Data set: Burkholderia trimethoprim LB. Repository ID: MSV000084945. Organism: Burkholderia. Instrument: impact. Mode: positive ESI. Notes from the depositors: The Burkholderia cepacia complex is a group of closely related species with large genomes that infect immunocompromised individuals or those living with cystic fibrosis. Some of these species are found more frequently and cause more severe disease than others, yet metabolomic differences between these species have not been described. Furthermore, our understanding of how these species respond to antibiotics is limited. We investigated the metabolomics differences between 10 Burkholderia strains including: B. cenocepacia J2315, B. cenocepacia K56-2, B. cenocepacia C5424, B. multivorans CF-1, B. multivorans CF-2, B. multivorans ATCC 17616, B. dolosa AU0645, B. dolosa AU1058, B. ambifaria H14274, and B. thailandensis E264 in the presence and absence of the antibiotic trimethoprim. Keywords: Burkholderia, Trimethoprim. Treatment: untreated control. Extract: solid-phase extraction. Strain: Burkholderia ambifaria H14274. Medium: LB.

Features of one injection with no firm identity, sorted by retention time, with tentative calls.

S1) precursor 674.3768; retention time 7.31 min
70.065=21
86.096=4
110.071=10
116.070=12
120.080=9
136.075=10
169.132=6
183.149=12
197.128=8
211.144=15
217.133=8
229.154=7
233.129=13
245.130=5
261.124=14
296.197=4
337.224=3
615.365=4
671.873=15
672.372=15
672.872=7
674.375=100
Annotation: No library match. Formula: undetermined. Fragments with one fitting formula: 120.080 C8H10N+, 116.070 C5H10NO2+, 110.071 C5H8N3+, 86.096 C5H12N+, 70.065 C4H8N+. Often a marker: 120.080 (phenylalanine immonium), 110.071 (histidine immonium), 86.096 (leucine or isoleucine immonium); isomers are possible.

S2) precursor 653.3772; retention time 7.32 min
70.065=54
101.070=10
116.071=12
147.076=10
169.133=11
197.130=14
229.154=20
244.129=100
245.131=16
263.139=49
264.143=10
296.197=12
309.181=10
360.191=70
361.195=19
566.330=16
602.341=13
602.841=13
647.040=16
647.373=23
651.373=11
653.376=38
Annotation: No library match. Formula: undetermined. Fragments with one fitting formula: 147.076 C5H11N2O3+, 116.071 C5H10NO2+, 101.070 C4H9N2O+, 70.065 C4H8N+. Often a marker: 70.065 (proline immonium); isomers are possible.

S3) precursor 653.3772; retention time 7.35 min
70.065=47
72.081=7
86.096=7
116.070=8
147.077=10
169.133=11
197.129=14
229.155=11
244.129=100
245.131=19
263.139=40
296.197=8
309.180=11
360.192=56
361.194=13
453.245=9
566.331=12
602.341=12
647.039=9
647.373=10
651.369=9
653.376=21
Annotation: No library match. Formula: undetermined. Fragments with one fitting formula: 116.070 C5H10NO2+, 86.096 C5H12N+, 72.081 C4H10N+, 70.065 C4H8N+. Often a marker: 70.065 (proline immonium); isomers are possible.

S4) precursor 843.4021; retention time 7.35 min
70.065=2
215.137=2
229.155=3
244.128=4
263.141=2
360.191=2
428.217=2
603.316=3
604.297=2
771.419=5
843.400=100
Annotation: Best ion formula, uncertain: C41H56N8NaO10+. Another ion of the same compound would help confirm this. Confidence 0.63.
Annotated peaks: 70.065 C4H8N+ | 263.141 C17H20NaO+ | 843.400 precursor

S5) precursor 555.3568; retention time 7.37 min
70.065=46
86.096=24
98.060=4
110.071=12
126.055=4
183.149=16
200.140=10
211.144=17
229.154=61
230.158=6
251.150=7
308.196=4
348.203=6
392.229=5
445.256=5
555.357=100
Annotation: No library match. Formula: undetermined. Fragments with one fitting formula: 126.055 C6H8NO2+, 110.071 C5H8N3+, 98.060 C5H8NO+, 86.096 C5H12N+, 70.065 C4H8N+. Often a marker: 110.071 (histidine immonium), 86.096 (leucine or isoleucine immonium), 70.065 (proline immonium); isomers are possible.

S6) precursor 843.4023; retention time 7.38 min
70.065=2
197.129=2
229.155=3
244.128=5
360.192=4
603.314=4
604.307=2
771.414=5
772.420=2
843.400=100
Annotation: Best ion formula, uncertain: C41H56N8NaO10+. Another ion of the same compound would help confirm this. Confidence 0.62.
Annotated peaks: 70.065 C4H8N+ | 197.129 C10H17N2O2+ | 843.400 precursor

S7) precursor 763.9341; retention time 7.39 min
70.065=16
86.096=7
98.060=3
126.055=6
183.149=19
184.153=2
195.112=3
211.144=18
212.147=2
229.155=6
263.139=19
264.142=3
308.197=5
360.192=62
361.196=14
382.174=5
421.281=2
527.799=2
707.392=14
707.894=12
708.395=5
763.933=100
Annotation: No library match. Formula: undetermined. Fragments with one fitting formula: 126.055 C6H8NO2+, 86.096 C5H12N+, 70.065 C4H8N+. Often a marker: 70.065 (proline immonium); isomers are possible.

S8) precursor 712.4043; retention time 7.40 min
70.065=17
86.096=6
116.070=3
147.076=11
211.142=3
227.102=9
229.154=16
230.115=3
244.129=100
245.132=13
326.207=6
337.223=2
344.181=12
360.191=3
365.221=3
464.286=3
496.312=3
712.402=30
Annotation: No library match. Formula: undetermined. Fragments with one fitting formula: 147.076 C5H11N2O3+, 86.096 C5H12N+, 70.065 C4H8N+. Often a marker: 70.065 (proline immonium); isomers are possible.

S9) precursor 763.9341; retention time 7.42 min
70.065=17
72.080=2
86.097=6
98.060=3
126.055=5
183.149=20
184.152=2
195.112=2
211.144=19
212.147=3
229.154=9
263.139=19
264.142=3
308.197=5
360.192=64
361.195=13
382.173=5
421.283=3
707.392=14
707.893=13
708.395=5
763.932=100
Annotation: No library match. Formula: undetermined. Fragments with one fitting formula: 86.097 C5H12N+, 70.065 C4H8N+. Often a marker: 70.065 (proline immonium); isomers are possible.

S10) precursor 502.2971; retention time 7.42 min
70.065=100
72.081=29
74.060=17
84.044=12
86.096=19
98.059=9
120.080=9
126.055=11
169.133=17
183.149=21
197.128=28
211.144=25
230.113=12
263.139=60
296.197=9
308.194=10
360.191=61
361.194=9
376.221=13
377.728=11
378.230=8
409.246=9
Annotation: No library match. Formula: undetermined. Fragments with one fitting formula: 126.055 C6H8NO2+, 120.080 C8H10N+, 86.096 C5H12N+, 84.044 C4H6NO+, 74.060 C3H8NO+, 72.081 C4H10N+, 70.065 C4H8N+. Often a marker: 86.096 (leucine or isoleucine immonium), 70.065 (proline immonium); isomers are possible.

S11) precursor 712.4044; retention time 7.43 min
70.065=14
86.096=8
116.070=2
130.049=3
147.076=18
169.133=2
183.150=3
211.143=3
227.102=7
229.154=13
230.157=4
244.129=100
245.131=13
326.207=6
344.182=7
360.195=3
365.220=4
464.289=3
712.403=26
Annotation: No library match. Formula: undetermined. Fragments with one fitting formula: 147.076 C5H11N2O3+, 86.096 C5H12N+, 70.065 C4H8N+.

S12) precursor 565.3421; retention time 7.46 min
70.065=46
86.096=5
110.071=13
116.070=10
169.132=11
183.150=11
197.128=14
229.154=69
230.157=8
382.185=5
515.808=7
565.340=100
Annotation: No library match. Formula: undetermined. Fragments with one fitting formula: 116.070 C5H10NO2+, 86.096 C5H12N+, 70.065 C4H8N+. Often a marker: 70.065 (proline immonium); isomers are possible.

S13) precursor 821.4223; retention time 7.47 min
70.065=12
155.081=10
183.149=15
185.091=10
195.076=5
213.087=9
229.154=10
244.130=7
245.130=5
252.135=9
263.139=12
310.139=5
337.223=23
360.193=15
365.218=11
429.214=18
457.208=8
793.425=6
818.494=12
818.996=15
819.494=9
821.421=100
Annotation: Best ion formula, uncertain: C41H57N8O10+. Confidence 0.61.
Annotated peaks: 70.065 C4H8N+ | 155.081 C7H11N2O2+ | 185.091 C8H13N2O3+ | 195.076 C9H11N2O3+ | 252.135 C12H18N3O3+ | 263.139 C14H19N2O3+ | 337.223 C17H29N4O3+ | 793.425 C40H57N8O9+ | 821.421 precursor

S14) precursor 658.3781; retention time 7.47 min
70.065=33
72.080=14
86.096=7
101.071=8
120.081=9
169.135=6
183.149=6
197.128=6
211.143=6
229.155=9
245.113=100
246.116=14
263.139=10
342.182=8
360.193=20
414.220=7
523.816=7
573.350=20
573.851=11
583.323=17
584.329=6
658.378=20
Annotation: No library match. Formula: undetermined. Fragments with one fitting formula: 120.081 C8H10N+, 101.071 C4H9N2O+, 86.096 C5H12N+, 72.080 C4H10N+, 70.065 C4H8N+. Often a marker: 70.065 (proline immonium); isomers are possible.

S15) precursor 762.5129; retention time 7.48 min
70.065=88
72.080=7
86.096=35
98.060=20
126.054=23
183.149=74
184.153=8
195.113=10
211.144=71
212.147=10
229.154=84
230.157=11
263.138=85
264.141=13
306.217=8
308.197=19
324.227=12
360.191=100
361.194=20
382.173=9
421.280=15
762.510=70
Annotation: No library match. Formula: undetermined. Fragments with one fitting formula: 86.096 C5H12N+, 72.080 C4H10N+, 70.065 C4H8N+. Often a marker: 86.096 (leucine or isoleucine immonium), 70.065 (proline immonium); isomers are possible.

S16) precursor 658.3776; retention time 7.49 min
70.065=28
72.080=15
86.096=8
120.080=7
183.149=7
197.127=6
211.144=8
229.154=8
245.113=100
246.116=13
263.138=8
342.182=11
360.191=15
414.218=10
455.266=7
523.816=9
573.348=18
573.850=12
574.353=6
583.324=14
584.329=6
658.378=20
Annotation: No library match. Formula: undetermined. Fragments with one fitting formula: 120.080 C8H10N+, 86.096 C5H12N+, 72.080 C4H10N+, 70.065 C4H8N+. Often a marker: 70.065 (proline immonium); isomers are possible.

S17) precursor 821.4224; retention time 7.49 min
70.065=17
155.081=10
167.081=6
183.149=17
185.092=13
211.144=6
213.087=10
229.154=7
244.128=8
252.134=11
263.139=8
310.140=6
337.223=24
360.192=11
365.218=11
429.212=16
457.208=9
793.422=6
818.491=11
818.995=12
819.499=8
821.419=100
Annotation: Best ion formula, uncertain: C41H57N8O10+. Confidence 0.61.
Annotated peaks: 70.065 C4H8N+ | 155.081 C7H11N2O2+ | 167.081 C8H11N2O2+ | 185.092 C8H13N2O3+ | 211.144 C11H19N2O2+ | 244.128 C10H18N3O4+ | 252.134 C12H18N3O3+ | 263.139 C14H19N2O3+ | 793.422 C40H57N8O9+ | 821.419 precursor

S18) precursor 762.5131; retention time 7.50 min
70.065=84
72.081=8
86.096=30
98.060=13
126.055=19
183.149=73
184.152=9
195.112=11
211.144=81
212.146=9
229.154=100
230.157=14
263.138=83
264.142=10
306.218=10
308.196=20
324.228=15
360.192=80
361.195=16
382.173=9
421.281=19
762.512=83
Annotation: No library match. Formula: undetermined. Fragments with one fitting formula: 98.060 C5H8NO+, 86.096 C5H12N+, 72.081 C4H10N+, 70.065 C4H8N+. Often a marker: 86.096 (leucine or isoleucine immonium), 70.065 (proline immonium); isomers are possible.

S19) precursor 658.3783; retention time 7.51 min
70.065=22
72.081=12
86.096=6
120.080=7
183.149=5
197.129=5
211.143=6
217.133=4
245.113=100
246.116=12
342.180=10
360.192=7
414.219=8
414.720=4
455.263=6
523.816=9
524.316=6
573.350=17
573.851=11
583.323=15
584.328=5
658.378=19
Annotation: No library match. Formula: undetermined. Fragments with one fitting formula: 120.080 C8H10N+, 86.096 C5H12N+, 72.081 C4H10N+, 70.065 C4H8N+. Often a marker: 70.065 (proline immonium); isomers are possible.

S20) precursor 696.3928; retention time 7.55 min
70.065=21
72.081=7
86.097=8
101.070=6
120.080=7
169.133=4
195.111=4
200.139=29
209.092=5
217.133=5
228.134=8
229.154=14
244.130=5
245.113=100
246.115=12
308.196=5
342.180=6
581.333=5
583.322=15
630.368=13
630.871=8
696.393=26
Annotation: Best ion formula, uncertain: C32H54N7O10+. A better scan would help confirm this. Confidence 0.62.
Annotated peaks: 70.065 C4H8N+ | 72.081 C4H10N+ | 86.097 C5H12N+ | 120.080 C8H10N+ | 169.133 C9H17N2O+ | 200.139 C9H18N3O2+ | 209.092 C10H13N2O3+ | 217.133 C13H17N2O+ | 228.134 C10H18N3O3+ | 308.196 C16H26N3O3+ | 342.180 C19H24N3O3+ | 630.368 C29H52N5O10+ | 696.393 precursor

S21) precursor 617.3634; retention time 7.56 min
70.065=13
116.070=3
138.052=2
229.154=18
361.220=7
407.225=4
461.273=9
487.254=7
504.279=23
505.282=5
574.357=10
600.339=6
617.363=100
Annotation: Best ion formula, uncertain: C29H50N6NaO7+. Another ion of the same compound would help confirm this. Confidence 0.64.
Annotated peaks: 70.065 C4H8N+ | 116.070 C5H10NO2+ | 138.052 C5H9NNaO2+ | 574.357 C28H49N5NaO6+ | 600.339 C29H47N5NaO7+ | 617.363 precursor

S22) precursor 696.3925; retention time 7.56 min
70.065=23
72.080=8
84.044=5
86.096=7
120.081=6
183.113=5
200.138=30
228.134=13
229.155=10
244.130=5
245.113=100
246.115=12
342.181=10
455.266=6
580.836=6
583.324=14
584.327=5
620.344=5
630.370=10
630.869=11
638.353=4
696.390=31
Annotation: Best ion formula, uncertain: C32H54N7O10+. A better scan would help confirm this. Confidence 0.69.
Annotated peaks: 70.065 C4H8N+ | 72.080 C4H10N+ | 84.044 C4H6NO+ | 86.096 C5H12N+ | 120.081 C8H10N+ | 183.113 C9H15N2O2+ | 200.138 C9H18N3O2+ | 228.134 C10H18N3O3+ | 342.181 C19H24N3O3+ | 630.370 C29H52N5O10+ | 696.390 precursor
